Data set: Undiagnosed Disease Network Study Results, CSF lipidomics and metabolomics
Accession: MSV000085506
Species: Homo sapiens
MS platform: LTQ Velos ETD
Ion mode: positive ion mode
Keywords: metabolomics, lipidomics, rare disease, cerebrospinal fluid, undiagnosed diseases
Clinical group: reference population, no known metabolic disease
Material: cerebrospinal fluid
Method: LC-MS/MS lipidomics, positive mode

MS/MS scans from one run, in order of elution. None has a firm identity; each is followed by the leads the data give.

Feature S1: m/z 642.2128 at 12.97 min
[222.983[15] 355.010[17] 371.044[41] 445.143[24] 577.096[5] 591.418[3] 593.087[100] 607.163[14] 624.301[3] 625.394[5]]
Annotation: Reads as siloxane background ion. This scan alone may not settle the call.

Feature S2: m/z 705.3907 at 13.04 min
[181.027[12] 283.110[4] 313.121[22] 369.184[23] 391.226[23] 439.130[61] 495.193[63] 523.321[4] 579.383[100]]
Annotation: Candidate ion formulas, none certain: C42H58O7P+ 0.16.

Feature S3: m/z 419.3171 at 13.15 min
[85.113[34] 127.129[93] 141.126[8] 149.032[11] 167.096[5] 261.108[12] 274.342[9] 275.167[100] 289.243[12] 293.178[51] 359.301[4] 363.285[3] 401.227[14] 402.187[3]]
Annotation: Best ion formula, uncertain: C26H43O4+. This scan alone may not settle the call. Much of the strong signal is not assigned to this ion.

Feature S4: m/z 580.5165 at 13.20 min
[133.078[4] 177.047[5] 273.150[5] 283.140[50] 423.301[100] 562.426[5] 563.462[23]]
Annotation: Best ion formula, uncertain: C32H70NO7+. This scan alone may not settle the call. Much of the strong signal is not assigned to this ion.

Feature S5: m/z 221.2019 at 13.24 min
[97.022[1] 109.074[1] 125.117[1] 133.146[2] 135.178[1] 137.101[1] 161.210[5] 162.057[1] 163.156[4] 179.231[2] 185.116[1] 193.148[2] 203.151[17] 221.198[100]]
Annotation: Unassigned.

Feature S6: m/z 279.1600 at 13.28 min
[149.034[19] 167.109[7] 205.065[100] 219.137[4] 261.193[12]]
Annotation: Best ion formula, uncertain: C16H23O4+. Much of the strong signal is not assigned to this ion.

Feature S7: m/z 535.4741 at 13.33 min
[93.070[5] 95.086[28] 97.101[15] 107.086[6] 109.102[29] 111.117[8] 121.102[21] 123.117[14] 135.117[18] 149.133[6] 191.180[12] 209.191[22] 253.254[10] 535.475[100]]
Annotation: Best ion formula, uncertain: C34H63O4+.
Annotated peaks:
m/z 535.475 precursor
m/z 253.254 C17H33O+
m/z 209.191 C14H25O+
m/z 191.180 C14H23+
m/z 149.133 C11H17+
m/z 135.117 C10H15+
m/z 123.117 C9H15+
m/z 121.102 C9H13+
m/z 111.117 C8H15+
m/z 109.102 C8H13+
m/z 107.086 C8H11+
m/z 97.101 C7H13+
m/z 95.086 C7H11+
m/z 93.070 C7H9+

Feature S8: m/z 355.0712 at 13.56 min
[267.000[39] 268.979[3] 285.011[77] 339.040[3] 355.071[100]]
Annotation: Reads as siloxane background ion.

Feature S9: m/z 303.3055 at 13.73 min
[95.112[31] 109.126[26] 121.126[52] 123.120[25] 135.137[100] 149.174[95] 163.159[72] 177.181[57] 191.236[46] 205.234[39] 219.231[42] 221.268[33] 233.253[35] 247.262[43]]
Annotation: The ion is C22H39+. This scan alone may not settle the call.

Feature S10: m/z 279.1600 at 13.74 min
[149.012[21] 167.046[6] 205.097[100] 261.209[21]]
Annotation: The ion is C16H23O4+. This scan alone may not settle the call. Much of the strong signal is not assigned to this ion.

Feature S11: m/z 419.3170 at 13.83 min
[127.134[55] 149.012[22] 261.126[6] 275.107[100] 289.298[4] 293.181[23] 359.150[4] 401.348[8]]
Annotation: Best ion formula, uncertain: C26H43O4+. This scan alone may not settle the call. Much of the strong signal is not assigned to this ion.

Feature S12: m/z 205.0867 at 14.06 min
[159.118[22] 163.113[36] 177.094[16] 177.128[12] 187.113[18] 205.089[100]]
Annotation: Best ion formula, uncertain: C12H13O3+. This scan alone may not settle the call.

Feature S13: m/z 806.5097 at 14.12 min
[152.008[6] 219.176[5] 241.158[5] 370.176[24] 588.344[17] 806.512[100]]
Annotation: [M+Na]+ of C48H69N3O6; a weak lead is CC(C)Cc1cc(Cn2c(=O)n(Cc3cc(CC(C)C)c(O)c(C(C)(C)C)c3)c(=O)n(Cc3cc(CC(C)C)c(O)c(C(C)(C)C)c3)c2=O)cc(C(C)(C)C)c1O or something close to it. Likely class: Benzene and substituted derivatives.
Annotated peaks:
m/z 806.512 precursor
m/z 219.176 C15H23O+
m/z 152.008 C3H3N3NaO3+
Possible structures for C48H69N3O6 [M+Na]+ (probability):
0.30 Irganox 3114, CC(C)(C)c1cc(Cn2c(=O)n(Cc3cc(C(C)(C)C)c(O)c(C(C)(C)C)c3)c(=O)n(Cc3cc(C(C)(C)C)c(O)c(C(C)(C)C)c3)c2=O)cc(C(C)(C)C)c1O
0.03 CC(C)Cc1cc(Cn2c(=O)n(Cc3cc(CC(C)C)c(O)c(C(C)(C)C)c3)c(=O)n(Cc3cc(CC(C)C)c(O)c(C(C)(C)C)c3)c2=O)cc(C(C)(C)C)c1O
0.67 something else

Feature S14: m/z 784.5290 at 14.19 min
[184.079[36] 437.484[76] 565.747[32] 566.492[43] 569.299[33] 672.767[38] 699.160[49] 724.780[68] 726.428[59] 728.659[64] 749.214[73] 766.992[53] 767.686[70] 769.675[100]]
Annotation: Best ion formula, uncertain: C48H70N3O6+. This ion alone may not settle the call.

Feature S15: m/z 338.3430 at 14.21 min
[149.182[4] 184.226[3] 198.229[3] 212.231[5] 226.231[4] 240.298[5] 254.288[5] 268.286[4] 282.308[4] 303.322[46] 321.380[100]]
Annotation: The ion is C22H44NO+. This scan alone may not settle the call. Much of the strong signal is not assigned to this ion.

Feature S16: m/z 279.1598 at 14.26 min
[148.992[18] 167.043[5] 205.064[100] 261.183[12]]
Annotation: The ion is C16H23O4+. This scan alone may not settle the call. Much of the strong signal is not assigned to this ion.

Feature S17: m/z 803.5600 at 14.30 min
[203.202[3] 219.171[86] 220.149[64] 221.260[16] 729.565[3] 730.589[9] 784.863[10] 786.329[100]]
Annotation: Best ion formula, uncertain: C48H73N4O6+. The selected precursor is its M+2 isotope peak.

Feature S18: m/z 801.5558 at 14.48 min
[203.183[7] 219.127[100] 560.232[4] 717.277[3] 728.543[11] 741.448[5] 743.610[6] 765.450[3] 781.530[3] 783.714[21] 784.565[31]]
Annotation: Tentatively Irganox 3114, CC(C)(C)c1cc(Cn2c(=O)n(Cc3cc(C(C)(C)C)c(O)c(C(C)(C)C)c3)c(=O)n(Cc3cc(C(C)(C)C)c(O)c(C(C)(C)C)c3)c2=O)cc(C(C)(C)C)c1O (C48H69N3O6, [M+NH4]+). This scan alone may not settle the call.
Possible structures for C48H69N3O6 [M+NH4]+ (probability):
0.53 Irganox 3114, CC(C)(C)c1cc(Cn2c(=O)n(Cc3cc(C(C)(C)C)c(O)c(C(C)(C)C)c3)c(=O)n(Cc3cc(C(C)(C)C)c(O)c(C(C)(C)C)c3)c2=O)cc(C(C)(C)C)c1O
0.47 something else

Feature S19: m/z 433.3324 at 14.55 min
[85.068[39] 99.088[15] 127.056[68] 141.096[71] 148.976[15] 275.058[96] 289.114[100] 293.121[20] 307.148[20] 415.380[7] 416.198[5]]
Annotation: Best ion formula, uncertain: C27H45O4+. This scan alone may not settle the call. Much of the strong signal is not assigned to this ion.

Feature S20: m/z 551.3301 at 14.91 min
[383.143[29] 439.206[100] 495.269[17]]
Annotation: Tentatively bis(2,4-ditert-butylphenyl) phenyl phosphate, CC(C)(C)c1ccc(OP(=O)(Oc2ccccc2)Oc2ccc(C(C)(C)C)cc2C(C)(C)C)c(C(C)(C)C)c1 (C34H47O4P, [M+H]+).
Annotated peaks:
m/z 495.269 C30H40O4P+ (C4H8 lost)
m/z 439.206 C26H32O4P+
m/z 383.143 C22H24O4P+
Possible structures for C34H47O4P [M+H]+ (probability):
0.55 bis(2,4-ditert-butylphenyl) phenyl phosphate, CC(C)(C)c1ccc(OP(=O)(Oc2ccccc2)Oc2ccc(C(C)(C)C)cc2C(C)(C)C)c(C(C)(C)C)c1
0.45 something else

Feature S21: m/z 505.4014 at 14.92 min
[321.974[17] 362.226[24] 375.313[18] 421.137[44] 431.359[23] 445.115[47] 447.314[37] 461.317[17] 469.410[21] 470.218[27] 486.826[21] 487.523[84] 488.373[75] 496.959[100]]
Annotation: Best ion formula, uncertain: C30H53N2O4+.

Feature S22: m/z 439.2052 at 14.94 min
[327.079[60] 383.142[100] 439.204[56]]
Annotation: C26H32O4P+; most likely C26H31O4P as [M+H]+. No structure assigned.
Annotated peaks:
m/z 439.204 precursor
m/z 383.142 C22H24O4P+ (C4H8 lost)
m/z 327.079 C18H16O4P+
Possible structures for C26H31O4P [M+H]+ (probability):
0.30 bis(4-tert-butylphenyl) phenyl phosphate, CC(C)(C)c1ccc(OP(=O)(Oc2ccccc2)Oc2ccc(C(C)(C)C)cc2)cc1
0.12 bis(2-tert-butylphenyl) phenyl phosphate, CC(C)(C)c1ccccc1OP(=O)(Oc1ccccc1)Oc1ccccc1C(C)(C)C
0.03 (2,4-ditert-butylphenyl) diphenyl phosphate, CC(C)(C)c1ccc(OP(=O)(Oc2ccccc2)Oc2ccccc2)c(C(C)(C)C)c1
0.55 something else

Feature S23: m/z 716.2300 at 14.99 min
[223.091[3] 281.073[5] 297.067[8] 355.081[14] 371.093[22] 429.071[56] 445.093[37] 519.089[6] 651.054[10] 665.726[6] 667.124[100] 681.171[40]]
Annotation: Reads as siloxane background ion. This scan alone may not settle the call.

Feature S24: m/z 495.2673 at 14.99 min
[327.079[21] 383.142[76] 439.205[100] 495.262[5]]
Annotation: Tentatively tris(4-tert-butylphenyl) phosphate, CC(C)(C)c1ccc(OP(=O)(Oc2ccc(C(C)(C)C)cc2)Oc2ccc(C(C)(C)C)cc2)cc1 (C30H39O4P, [M+H]+). Likely class: Organic phosphoric acids and derivatives.
Annotated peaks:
m/z 495.262 precursor
m/z 439.205 C26H32O4P+ (C4H8 lost)
m/z 383.142 C22H24O4P+
m/z 327.079 C18H16O4P+
Possible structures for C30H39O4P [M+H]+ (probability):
0.53 tris(4-tert-butylphenyl) phosphate, CC(C)(C)c1ccc(OP(=O)(Oc2ccc(C(C)(C)C)cc2)Oc2ccc(C(C)(C)C)cc2)cc1
0.09 Tris(tert-butylphenyl) phosphate, CC(C)(C)c1ccccc1OP(=O)(Oc1ccccc1C(C)(C)C)Oc1ccccc1C(C)(C)C
0.06 tris[4-(2-methylpropyl)phenyl] phosphate, CC(C)Cc1ccc(OP(=O)(Oc2ccc(CC(C)C)cc2)Oc2ccc(CC(C)C)cc2)cc1
0.32 something else

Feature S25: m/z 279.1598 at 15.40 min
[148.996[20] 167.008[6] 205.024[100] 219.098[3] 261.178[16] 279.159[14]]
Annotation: The ion is C16H23O4+. This scan alone may not settle the call. Much of the strong signal is not assigned to this ion.

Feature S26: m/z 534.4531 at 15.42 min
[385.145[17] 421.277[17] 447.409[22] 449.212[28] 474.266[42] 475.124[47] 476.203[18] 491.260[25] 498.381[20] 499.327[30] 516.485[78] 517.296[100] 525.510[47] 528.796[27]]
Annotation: Best ion formula, uncertain: C33H60NO4+. This scan alone may not settle the call. Much of the strong signal is not assigned to this ion.

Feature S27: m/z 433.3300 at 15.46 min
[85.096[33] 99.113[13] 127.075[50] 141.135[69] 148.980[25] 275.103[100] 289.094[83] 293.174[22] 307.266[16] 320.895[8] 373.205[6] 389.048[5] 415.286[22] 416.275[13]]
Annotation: Best ion formula, uncertain: C27H45O4+. This scan alone may not settle the call. Much of the strong signal is not assigned to this ion.

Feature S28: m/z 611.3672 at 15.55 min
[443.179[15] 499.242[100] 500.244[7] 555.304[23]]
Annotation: Best ion formula, uncertain: C40H52O3P+.
Annotated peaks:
m/z 555.304 C36H44O3P+ (C4H8 lost)
m/z 499.242 C32H36O3P+
m/z 443.179 C28H28O3P+
Possible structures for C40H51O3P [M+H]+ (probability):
0.10 CC(C)(C)c1ccc(OP(Oc2ccc(-c3ccccc3)cc2)Oc2ccc(C(C)(C)C)cc2C(C)(C)C)c(C(C)(C)C)c1 (in silico)
0.90 something else

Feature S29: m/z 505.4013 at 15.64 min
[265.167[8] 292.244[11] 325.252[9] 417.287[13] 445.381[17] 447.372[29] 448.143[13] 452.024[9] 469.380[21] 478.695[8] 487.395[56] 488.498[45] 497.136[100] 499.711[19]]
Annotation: Best ion formula, uncertain: C30H53N2O4+. This scan alone may not settle the call.
